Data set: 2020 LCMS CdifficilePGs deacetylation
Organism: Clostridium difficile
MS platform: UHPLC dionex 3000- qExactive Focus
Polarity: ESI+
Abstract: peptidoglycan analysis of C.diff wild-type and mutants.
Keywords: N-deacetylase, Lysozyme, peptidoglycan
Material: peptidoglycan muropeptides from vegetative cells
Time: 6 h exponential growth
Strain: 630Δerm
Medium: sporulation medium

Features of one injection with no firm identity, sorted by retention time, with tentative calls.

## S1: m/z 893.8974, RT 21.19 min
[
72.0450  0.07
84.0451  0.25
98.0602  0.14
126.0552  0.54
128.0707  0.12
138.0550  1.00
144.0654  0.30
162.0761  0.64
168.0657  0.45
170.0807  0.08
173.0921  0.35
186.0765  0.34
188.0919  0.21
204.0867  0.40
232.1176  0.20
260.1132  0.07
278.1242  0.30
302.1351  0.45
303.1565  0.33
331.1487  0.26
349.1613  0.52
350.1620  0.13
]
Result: Fragments with one fitting formula: 173.0921 C7H13N2O3+, 144.0654 C6H10NO3+, 138.0550 C7H8NO2+, 128.0707 C6H10NO2+, 126.0552 C6H8NO2+, 98.0602 C5H8NO+, 84.0451 C4H6NO+, 72.0450 C3H6NO+. Possible markers: 84.0451 (glutamate or glutamine fragment).

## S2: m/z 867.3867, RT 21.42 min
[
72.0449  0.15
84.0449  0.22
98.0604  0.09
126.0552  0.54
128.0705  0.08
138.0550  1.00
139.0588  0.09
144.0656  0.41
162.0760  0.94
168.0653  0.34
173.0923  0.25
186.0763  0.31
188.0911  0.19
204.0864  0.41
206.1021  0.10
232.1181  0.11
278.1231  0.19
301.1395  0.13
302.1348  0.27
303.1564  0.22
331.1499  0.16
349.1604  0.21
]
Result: Fragments with one fitting formula: 173.0923 C7H13N2O3+, 144.0656 C6H10NO3+, 126.0552 C6H8NO2+, 98.0604 C5H8NO+, 84.0449 C4H6NO+, 72.0449 C3H6NO+. Possible markers: 84.0449 (glutamate or glutamine fragment).

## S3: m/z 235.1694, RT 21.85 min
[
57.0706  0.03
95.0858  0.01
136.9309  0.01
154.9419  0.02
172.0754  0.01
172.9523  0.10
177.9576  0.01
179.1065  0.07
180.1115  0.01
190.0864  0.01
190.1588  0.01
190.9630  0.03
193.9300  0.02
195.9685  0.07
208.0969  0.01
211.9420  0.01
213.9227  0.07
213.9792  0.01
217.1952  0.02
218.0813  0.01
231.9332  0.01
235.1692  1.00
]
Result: Losses from the precursor: C4H8 to 179.1065. Fragments with one fitting formula: 95.0858 C7H11+, 57.0706 C4H9+.

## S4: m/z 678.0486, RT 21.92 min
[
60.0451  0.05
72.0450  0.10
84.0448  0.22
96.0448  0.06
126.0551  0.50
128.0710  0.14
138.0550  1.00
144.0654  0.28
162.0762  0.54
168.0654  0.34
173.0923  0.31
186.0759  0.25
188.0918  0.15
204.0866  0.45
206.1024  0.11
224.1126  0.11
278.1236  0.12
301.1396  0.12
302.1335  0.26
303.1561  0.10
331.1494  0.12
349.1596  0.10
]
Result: Fragments with one fitting formula: 173.0923 C7H13N2O3+, 144.0654 C6H10NO3+, 138.0550 C7H8NO2+, 128.0710 C6H10NO2+, 126.0551 C6H8NO2+, 96.0448 C5H6NO+, 84.0448 C4H6NO+, 72.0450 C3H6NO+, 60.0451 C2H6NO+. Possible markers: 84.0448 (glutamate or glutamine fragment).

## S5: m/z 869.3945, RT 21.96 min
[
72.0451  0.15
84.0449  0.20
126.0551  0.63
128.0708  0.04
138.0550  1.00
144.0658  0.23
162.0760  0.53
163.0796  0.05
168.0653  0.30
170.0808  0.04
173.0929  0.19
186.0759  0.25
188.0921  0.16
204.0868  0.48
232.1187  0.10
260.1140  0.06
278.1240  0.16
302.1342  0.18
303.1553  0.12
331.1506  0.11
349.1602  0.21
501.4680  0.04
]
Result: Fragments with one fitting formula: 173.0929 C7H13N2O3+, 144.0658 C6H10NO3+, 126.0551 C6H8NO2+, 84.0449 C4H6NO+, 72.0451 C3H6NO+. Possible markers: 84.0449 (glutamate or glutamine fragment).

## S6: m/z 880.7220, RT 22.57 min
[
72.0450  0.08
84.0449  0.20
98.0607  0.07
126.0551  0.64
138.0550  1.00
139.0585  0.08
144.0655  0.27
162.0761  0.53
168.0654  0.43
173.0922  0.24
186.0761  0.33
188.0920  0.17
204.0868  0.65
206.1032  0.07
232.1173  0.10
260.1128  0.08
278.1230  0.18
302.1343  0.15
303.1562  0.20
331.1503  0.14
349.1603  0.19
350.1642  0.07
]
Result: Fragments with one fitting formula: 173.0922 C7H13N2O3+, 144.0655 C6H10NO3+, 138.0550 C7H8NO2+, 126.0551 C6H8NO2+, 98.0607 C5H8NO+, 84.0449 C4H6NO+, 72.0450 C3H6NO+. Possible markers: 84.0449 (glutamate or glutamine fragment).

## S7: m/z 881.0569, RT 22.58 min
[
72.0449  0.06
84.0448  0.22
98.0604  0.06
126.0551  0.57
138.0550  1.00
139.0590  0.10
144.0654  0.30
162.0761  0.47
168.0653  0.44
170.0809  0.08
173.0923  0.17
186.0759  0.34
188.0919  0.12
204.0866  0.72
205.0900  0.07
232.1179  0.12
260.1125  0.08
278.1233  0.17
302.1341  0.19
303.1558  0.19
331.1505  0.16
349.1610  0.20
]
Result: Fragments with one fitting formula: 173.0923 C7H13N2O3+, 144.0654 C6H10NO3+, 126.0551 C6H8NO2+, 98.0604 C5H8NO+, 84.0448 C4H6NO+, 72.0449 C3H6NO+. Possible markers: 84.0448 (glutamate or glutamine fragment).

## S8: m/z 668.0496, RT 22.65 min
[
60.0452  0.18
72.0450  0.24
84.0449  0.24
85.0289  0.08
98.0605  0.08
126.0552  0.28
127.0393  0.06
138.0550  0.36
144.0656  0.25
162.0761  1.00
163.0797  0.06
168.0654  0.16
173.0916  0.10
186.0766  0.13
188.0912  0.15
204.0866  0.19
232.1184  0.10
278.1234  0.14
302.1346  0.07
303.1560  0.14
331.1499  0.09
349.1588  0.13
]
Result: Fragments with one fitting formula: 144.0656 C6H10NO3+, 138.0550 C7H8NO2+, 127.0393 C6H7O3+, 126.0552 C6H8NO2+, 98.0605 C5H8NO+, 85.0289 C4H5O2+, 84.0449 C4H6NO+, 72.0450 C3H6NO+, 60.0452 C2H6NO+. Possible markers: 84.0449 (glutamate or glutamine fragment).

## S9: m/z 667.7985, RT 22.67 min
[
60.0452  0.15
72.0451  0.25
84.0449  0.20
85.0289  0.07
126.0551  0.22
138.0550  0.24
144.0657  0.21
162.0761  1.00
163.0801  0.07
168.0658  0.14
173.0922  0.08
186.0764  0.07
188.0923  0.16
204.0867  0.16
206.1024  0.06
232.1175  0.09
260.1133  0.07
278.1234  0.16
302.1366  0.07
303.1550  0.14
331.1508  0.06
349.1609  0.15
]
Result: Fragments with one fitting formula: 173.0922 C7H13N2O3+, 168.0658 C8H10NO3+, 144.0657 C6H10NO3+, 138.0550 C7H8NO2+, 126.0551 C6H8NO2+, 85.0289 C4H5O2+, 84.0449 C4H6NO+, 72.0451 C3H6NO+, 60.0452 C2H6NO+. Possible markers: 84.0449 (glutamate or glutamine fragment).

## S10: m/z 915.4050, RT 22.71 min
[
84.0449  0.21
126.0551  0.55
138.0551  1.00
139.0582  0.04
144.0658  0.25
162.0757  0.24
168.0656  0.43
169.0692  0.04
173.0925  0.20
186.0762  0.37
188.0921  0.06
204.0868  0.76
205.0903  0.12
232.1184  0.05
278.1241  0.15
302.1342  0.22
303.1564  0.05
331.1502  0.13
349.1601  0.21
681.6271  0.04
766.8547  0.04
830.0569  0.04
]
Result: Best ion formula, uncertain: C42H63N2O20+. Class: Organooxygen compounds. (p = 0.77).
Assigned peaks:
  84.0449 = C4H6NO+
  126.0551 = C6H8NO2+
  138.0551 = C7H8NO2+
  144.0658 = C6H10NO3+
  162.0757 = C6H12NO4+
  168.0656 = C8H10NO3+
  173.0925 = C7H13N2O3+
  186.0762 = C8H12NO4+
  188.0921 = C8H14NO4+
  204.0868 = C8H14NO5+
  232.1184 = C10H18NO5+
  278.1241 = C11H20NO7+
  303.1564 = C13H23N2O6+

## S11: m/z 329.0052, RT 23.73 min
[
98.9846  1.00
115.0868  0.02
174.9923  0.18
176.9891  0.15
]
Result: Ion C10H14KN2O4S2+, likely [M+K]+ of C10H14N2O4S2; structure open. Class: Benzene and substituted derivatives. This scan alone may not settle the call. (p = 0.93).
Assigned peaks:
  98.9846 = C2H4KO2+
  176.9891 = C6H6KN2S+

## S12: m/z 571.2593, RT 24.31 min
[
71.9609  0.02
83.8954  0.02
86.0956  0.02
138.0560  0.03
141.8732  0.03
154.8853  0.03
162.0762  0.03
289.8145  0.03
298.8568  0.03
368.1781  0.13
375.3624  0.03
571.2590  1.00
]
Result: Losses from the precursor: C8H13NO5 to 368.1781. Fragments with one fitting formula: 138.0560 C7H8NO2+.

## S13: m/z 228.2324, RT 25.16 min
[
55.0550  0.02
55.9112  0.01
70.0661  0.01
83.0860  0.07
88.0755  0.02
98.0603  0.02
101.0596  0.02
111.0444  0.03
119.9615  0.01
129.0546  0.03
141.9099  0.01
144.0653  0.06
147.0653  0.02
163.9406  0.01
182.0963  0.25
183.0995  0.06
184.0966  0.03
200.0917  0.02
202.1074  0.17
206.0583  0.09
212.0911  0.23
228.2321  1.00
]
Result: Fragments with one fitting formula: 88.0755 C4H10NO+, 83.0860 C6H11+, 55.0550 C4H7+.

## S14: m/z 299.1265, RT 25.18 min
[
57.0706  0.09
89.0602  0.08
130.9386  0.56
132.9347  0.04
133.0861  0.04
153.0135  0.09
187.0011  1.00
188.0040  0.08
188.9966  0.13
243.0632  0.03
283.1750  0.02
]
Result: Fragments with one fitting formula: 89.0602 C4H9O2+, 57.0706 C4H9+.

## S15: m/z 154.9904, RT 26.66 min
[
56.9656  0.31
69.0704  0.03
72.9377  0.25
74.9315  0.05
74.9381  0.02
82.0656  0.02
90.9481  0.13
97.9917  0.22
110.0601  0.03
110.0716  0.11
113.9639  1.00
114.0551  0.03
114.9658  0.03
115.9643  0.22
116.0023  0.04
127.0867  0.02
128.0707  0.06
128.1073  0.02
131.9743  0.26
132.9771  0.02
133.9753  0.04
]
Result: Unknown.
